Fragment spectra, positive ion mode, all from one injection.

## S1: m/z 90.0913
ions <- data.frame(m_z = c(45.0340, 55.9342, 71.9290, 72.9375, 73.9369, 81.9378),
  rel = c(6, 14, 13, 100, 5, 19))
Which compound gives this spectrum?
Ion formula C4H12NO+; adduct and structure open. Much of the strong signal is not assigned to this ion.

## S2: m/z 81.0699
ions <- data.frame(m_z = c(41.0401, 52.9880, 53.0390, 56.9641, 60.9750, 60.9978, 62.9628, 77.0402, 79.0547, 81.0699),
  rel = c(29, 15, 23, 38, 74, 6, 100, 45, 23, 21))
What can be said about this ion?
Losses from the precursor: C2H4 to 53.0390. Fragments with one fitting formula: 79.0547 C6H7+, 53.0390 C4H5+.

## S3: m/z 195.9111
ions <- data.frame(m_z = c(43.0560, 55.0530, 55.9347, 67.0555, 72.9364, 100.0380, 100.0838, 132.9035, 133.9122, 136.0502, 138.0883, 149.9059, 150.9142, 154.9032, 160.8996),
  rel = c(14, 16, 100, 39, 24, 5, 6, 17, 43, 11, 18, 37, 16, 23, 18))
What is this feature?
Reads as inorganic or metal-containing ion. Estimated probability 0.80.

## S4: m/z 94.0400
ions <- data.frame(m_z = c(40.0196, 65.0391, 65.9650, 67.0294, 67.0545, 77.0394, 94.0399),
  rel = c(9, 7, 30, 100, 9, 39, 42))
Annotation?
Losses from the precursor: HCN to 67.0294. Fragments with one fitting formula: 67.0294 C3H3N2+, 65.0391 C5H5+.

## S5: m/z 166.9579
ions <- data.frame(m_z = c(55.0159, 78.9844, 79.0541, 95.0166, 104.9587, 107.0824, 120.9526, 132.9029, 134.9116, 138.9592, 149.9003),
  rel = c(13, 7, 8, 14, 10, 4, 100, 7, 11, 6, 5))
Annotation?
Reads as inorganic or metal-containing ion. Estimated probability 0.80.

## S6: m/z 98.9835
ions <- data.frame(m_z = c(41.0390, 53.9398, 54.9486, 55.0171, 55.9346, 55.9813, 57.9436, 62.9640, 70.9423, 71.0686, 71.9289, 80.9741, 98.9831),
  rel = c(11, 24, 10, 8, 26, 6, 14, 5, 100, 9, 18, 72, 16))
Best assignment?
Reads as inorganic or metal-containing ion. Estimated probability 0.80.

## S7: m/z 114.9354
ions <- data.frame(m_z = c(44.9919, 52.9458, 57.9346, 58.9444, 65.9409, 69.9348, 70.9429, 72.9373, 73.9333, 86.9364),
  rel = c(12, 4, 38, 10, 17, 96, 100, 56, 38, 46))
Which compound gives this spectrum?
Reads as inorganic or metal-containing ion. Estimated probability 0.80.

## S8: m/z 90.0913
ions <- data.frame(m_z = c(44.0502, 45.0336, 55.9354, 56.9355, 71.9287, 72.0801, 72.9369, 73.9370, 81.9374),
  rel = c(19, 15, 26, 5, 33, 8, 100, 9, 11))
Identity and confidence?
Ion formula C4H12NO+; adduct and structure open. Much of the strong signal is not assigned to this ion.

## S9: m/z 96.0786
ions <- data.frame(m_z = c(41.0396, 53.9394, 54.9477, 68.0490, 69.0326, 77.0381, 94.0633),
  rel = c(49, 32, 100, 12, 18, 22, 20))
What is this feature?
Fragments with one fitting formula: 68.0490 C4H6N+.

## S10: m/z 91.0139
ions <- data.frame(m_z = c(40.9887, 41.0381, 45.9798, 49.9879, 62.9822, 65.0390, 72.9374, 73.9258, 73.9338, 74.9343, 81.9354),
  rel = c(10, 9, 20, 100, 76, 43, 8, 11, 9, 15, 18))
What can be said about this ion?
Reads as inorganic or metal-containing ion. Estimated probability 0.80.

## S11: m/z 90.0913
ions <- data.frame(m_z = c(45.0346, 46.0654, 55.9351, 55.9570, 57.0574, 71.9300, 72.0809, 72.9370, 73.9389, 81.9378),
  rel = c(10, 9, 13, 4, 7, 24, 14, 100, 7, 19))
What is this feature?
Ion formula C4H12NO+; adduct and structure open. Much of the strong signal is not assigned to this ion.

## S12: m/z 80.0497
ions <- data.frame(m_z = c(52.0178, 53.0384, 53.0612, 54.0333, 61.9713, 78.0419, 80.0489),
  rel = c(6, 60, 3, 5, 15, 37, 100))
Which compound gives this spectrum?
Tentatively Pyridine, c1ccncc1 or a related isomer (C5H5N, [M+H]+). Estimated probability 0.64.
Peak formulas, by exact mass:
  52.0178: C3H2N+
  53.0384: C4H5+
  54.0333: C3H4N+
Chance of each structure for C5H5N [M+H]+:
  Pyridine, c1ccncc1 35%
  2-ethenylazete, C=CC1=CC=N1 9%
  azafulvene, C=C1C=CC=N1 5%
  not listed 51%

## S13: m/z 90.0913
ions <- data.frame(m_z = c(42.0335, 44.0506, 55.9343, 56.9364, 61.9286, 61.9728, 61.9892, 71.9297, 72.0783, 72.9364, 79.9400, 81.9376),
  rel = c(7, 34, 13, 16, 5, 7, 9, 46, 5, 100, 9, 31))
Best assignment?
Ion formula C4H12NO+; adduct and structure open. Much of the strong signal is not assigned to this ion.

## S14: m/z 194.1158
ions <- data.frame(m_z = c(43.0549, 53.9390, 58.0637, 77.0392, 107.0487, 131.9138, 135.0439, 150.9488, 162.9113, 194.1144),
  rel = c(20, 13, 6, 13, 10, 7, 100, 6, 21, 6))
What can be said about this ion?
Tentative composition C11H16NO2+. Estimated probability 0.69.
Peak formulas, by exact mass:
  43.0549: C3H7+
  58.0637: C3H8N+
  77.0392: C6H5+
  107.0487: C7H7O+
  135.0439: C8H7O2+

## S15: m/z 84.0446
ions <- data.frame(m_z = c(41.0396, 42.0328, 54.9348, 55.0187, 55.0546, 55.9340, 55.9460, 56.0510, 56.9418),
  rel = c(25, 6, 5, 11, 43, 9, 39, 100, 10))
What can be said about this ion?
Losses from the precursor: CO to 56.0510, HNCO to 41.0396. Fragments with one fitting formula: 55.0187 C3H3O+, 42.0328 C2H4N+, 41.0396 C3H5+.

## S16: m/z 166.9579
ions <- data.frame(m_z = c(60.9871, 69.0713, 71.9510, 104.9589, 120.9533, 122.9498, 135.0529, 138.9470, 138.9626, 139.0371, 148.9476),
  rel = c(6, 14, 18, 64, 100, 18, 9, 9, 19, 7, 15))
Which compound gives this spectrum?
Reads as inorganic or metal-containing ion. Estimated probability 0.80.

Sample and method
Source: Homo sapiens
Mass spectrometer: 6545 Q-TOF LC/MS
Study: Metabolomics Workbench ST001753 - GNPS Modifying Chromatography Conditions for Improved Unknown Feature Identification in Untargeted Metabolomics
